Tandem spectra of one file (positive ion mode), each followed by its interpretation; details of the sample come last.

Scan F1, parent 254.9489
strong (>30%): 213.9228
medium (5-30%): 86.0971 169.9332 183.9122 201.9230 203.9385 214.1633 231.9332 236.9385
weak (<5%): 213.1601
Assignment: Neutral losses: H2O to 236.9385. No formula scored well. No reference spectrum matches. RT = 567 s

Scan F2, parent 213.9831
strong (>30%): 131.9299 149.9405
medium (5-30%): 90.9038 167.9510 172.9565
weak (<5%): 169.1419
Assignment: Reads as inorganic or metal-containing ion. RT = 567 s

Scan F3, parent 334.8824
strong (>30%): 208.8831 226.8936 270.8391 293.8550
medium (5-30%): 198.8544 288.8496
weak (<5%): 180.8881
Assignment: Reads as inorganic or metal-containing ion. RT = 567 s

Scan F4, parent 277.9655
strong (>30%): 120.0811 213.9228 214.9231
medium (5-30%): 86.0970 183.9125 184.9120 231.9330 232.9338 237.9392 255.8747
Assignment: Reads as inorganic or metal-containing ion. RT = 568 s

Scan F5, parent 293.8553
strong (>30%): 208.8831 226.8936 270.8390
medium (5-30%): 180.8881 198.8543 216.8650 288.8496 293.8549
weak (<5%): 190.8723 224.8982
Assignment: Reads as inorganic or metal-containing ion. RT = 568 s

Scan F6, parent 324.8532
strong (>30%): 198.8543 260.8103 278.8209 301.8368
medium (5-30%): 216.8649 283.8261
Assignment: Reads as inorganic or metal-containing ion. RT = 569 s

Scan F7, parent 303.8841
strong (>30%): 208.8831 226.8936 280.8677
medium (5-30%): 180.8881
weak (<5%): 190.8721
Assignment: Reads as inorganic or metal-containing ion. RT = 569 s

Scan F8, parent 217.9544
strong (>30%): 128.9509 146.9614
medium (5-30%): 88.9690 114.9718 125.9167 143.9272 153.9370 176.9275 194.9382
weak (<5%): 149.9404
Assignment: Reads as inorganic or metal-containing ion. RT = 569 s

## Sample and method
Instrument: Q Exactive
Run type: blank
Dataset: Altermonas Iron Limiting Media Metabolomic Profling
